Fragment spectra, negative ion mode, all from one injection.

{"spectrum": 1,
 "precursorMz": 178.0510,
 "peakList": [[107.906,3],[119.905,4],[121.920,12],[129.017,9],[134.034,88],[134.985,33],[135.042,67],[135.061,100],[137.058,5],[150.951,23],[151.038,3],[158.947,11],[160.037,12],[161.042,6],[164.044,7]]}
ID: Tentative composition C9H8NO3-. Much of the strong signal is not assigned to this ion. Energy setting: 35.

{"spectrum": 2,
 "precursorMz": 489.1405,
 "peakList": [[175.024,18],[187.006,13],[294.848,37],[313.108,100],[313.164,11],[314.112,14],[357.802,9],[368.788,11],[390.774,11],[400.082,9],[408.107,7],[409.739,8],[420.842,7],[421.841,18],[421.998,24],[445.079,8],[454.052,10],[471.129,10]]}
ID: Tentative composition C24H25O11-. Much of the strong signal is not assigned to this ion. Energy setting: 35.

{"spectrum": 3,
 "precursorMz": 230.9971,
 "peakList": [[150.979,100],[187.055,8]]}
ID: Likely inorganic or metal-containing ion. Energy setting: 35.

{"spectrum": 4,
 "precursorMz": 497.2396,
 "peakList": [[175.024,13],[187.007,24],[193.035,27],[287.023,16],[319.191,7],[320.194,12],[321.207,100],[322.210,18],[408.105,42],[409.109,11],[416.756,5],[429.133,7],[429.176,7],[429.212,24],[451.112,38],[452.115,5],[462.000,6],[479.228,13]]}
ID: Tentative composition C25H37O10-. Energy setting: 35.
Assigned peaks: 175.024 = C6H7O6-; 193.035 = C6H9O7-; 319.191 = C19H27O4- loss of C6H10O6; 321.207 = C19H29O4- loss of C6H8O6; 429.176 = C20H29O10- loss of C5H8; 429.212 = C21H33O9- loss of C4H4O; 479.228 = C25H35O9- loss of H2O

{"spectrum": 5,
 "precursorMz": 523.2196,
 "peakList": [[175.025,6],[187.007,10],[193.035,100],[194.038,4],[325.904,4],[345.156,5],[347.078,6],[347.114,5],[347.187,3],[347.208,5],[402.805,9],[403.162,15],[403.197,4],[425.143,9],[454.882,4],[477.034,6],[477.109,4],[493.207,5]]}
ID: Tentative composition C26H35O11-. Energy setting: 35.
Assigned peaks: 175.025 = C6H7O6-; 193.035 = C6H9O7-; 345.156 = C16H25O8- loss of C10H10O3; 347.078 = C17H15O8- loss of C9H20O3; 347.114 = C18H19O7- loss of C8H16O4; 403.162 = C18H27O10- loss of C8H8O; 403.197 = C19H31O9- loss of C7H4O2; 493.207 = C25H33O10- loss of CH2O

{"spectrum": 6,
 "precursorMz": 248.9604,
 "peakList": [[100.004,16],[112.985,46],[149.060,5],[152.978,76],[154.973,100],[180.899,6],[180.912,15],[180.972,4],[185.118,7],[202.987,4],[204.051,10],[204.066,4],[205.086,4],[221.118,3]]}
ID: Likely inorganic or metal-containing ion. Energy setting: 35.

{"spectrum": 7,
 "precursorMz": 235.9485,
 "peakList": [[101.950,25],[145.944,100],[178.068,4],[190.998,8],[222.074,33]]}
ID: Likely inorganic or metal-containing ion. Energy setting: 35.

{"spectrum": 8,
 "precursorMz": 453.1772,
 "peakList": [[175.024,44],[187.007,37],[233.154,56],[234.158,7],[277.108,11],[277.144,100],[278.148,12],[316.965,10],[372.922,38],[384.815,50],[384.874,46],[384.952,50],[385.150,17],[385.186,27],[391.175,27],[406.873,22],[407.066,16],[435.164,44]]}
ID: Tentative composition C22H29O10-. Energy setting: 35.
Assigned peaks: 175.024 = C6H7O6-; 233.154 = C15H21O2-; 277.108 = C15H17O5- loss of C7H12O5; 277.144 = C16H21O4- loss of C6H8O6; 385.150 = C18H25O9- loss of C4H4O; 391.175 = C21H27O7- loss of CH2O3; 435.164 = C22H27O9- loss of H2O

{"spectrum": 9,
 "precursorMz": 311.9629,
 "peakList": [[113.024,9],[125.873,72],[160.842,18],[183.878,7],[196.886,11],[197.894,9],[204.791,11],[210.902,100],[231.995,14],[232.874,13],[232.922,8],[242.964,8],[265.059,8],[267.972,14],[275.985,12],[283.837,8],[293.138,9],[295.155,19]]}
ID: Likely inorganic or metal-containing ion. Energy setting: 35.

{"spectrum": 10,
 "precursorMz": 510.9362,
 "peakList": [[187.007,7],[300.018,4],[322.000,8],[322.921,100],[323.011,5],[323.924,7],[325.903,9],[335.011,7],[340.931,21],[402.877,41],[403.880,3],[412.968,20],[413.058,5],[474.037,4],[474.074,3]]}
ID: Likely inorganic or metal-containing ion. Energy setting: 35.

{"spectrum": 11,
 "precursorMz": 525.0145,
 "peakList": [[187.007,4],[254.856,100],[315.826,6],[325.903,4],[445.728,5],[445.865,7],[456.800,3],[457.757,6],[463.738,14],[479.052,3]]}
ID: Likely inorganic or metal-containing ion. Energy setting: 35.

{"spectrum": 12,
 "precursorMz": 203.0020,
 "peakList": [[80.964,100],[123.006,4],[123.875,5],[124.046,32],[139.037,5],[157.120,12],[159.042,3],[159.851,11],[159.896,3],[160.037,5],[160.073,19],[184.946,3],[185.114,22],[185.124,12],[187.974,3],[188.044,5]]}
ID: Tentative composition C7H7O5S-. Much of the strong signal is not assigned to this ion. Energy setting: 35.

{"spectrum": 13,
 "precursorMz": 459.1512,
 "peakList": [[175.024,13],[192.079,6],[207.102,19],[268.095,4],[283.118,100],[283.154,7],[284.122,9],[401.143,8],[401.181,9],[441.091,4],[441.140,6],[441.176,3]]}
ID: Tentative composition C20H27O12-. Energy setting: 35.
Assigned peaks: 175.024 = C6H7O6-; 207.102 = C12H15O3-; 283.118 = C14H19O6- loss of C6H8O6; 283.154 = C15H23O5- loss of C5H4O7; 441.140 = C20H25O11- loss of H2O

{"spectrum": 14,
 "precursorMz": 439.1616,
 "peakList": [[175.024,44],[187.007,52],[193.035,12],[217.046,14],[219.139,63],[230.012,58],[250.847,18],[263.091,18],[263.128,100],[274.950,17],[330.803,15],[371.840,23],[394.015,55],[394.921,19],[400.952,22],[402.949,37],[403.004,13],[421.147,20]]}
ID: Tentative composition C21H27O10-. Much of the strong signal is not assigned to this ion. Energy setting: 35.

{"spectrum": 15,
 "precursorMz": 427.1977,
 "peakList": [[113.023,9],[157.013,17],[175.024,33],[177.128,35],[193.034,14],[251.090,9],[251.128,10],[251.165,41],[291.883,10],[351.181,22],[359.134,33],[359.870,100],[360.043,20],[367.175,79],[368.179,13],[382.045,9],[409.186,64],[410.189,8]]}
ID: Tentative composition C21H31O9-. Energy setting: 35.
Assigned peaks: 175.024 = C6H7O6-; 177.128 = C12H17O-; 251.165 = C15H23O3- loss of C6H8O6; 351.181 = C19H27O6- loss of C2H4O3; 359.134 = C16H23O9- loss of C5H8; 367.175 = C19H27O7- loss of C2H4O2; 409.186 = C21H29O8- loss of H2O

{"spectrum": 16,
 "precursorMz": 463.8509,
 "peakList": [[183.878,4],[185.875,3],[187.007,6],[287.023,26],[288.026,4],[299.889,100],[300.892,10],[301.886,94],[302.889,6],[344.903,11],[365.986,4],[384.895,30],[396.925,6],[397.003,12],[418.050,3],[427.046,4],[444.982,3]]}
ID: Likely inorganic or metal-containing ion. Energy setting: 35.

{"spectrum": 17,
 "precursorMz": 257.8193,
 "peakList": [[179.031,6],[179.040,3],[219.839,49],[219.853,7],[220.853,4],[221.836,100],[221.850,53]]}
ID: Likely inorganic or metal-containing ion. Energy setting: 35.

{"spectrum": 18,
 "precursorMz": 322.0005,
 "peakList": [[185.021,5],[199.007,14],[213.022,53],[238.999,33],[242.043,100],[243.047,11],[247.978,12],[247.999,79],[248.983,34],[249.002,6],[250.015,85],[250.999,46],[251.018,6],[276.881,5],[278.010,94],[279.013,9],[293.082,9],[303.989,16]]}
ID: Ion C11H7F3NO5S-, likely [M-H]- of C11H8F3NO5S; structure open. Energy setting: 35.
Assigned peaks: 185.021 = C9H4F3O- loss of C2H3NO4S; 199.007 = C8H7O4S- loss of C3F3NO; 242.043 = C11H7F3NO2- loss of SO3; 247.999 = C9H5F3NO2S- loss of C2H2O3; 248.983 = C9H4F3O3S- loss of C2H3NO2; 250.999 = C9H6F3O3S- loss of C2HNO2; 278.010 = C10H7F3NO3S- loss of CO2; 303.989 = C11H5F3NO4S- loss of H2O

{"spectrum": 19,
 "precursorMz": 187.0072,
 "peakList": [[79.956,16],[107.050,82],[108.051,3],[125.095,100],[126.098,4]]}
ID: Ion C7H7O4S-, likely [M-H]- of C7H8O4S; structure open. Much of the strong signal is not assigned to this ion. Energy setting: 35.

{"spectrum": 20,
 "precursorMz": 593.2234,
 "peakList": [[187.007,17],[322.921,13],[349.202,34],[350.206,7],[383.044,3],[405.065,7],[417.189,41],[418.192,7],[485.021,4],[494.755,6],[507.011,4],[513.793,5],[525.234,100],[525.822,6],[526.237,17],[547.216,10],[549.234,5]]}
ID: Tentative composition C29H37O13-. Energy setting: 35.
Assigned peaks: 349.202 = C20H29O5-; 549.234 = C28H37O11- loss of CO2

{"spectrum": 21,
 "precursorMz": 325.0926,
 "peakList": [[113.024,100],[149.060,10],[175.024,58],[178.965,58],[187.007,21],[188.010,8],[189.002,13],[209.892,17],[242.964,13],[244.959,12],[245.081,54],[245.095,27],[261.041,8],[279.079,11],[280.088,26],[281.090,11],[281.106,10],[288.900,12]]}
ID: Ion C15H17O8-, likely [M-H]- of C15H18O8; structure open. Energy setting: 35.

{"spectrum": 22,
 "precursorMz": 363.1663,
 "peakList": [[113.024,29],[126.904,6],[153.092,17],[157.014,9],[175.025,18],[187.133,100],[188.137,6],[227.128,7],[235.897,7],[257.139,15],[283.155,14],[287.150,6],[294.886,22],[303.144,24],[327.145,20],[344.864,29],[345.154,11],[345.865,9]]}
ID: Tentative composition C16H27O9-. Energy setting: 35.
Assigned peaks: 113.024 = C5H5O3-; 153.092 = C9H13O2-; 157.014 = C6H5O5-; 175.025 = C6H7O6- loss of C10H20O3; 187.133 = C10H19O3- loss of C6H8O6; 227.128 = C12H19O4- loss of C4H8O5; 257.139 = C13H21O5- loss of C3H6O4; 283.155 = C15H23O5- loss of CH4O4; 287.150 = C14H23O6- loss of C2H4O3; 303.144 = C14H23O7- loss of C2H4O2; 327.145 = C16H23O7- loss of 2 H2O; 345.154 = C16H25O8- loss of H2O

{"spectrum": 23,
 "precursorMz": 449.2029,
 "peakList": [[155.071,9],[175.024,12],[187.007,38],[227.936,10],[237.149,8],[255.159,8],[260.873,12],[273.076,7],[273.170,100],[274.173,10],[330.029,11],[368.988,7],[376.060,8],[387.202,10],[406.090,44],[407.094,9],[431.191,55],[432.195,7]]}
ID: Tentative composition C20H33O11-. Energy setting: 35.
Assigned peaks: 155.071 = C8H11O3-; 175.024 = C6H7O6-; 237.149 = C14H21O3-; 255.159 = C14H23O4- loss of C6H10O7; 273.170 = C14H25O5- loss of C6H8O6; 387.202 = C19H31O8- loss of CH2O3; 431.191 = C20H31O10- loss of H2O

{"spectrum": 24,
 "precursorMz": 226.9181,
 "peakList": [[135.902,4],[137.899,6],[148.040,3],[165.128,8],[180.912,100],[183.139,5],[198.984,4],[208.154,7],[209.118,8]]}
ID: Likely inorganic or metal-containing ion. Energy setting: 35.

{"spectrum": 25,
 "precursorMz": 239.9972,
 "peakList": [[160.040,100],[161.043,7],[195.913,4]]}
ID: Ion C9H6NO5S-, likely [M-H]- of C9H7NO5S; structure open. Energy setting: 35.
Assigned peaks: 160.040 = C9H6NO2- loss of SO3
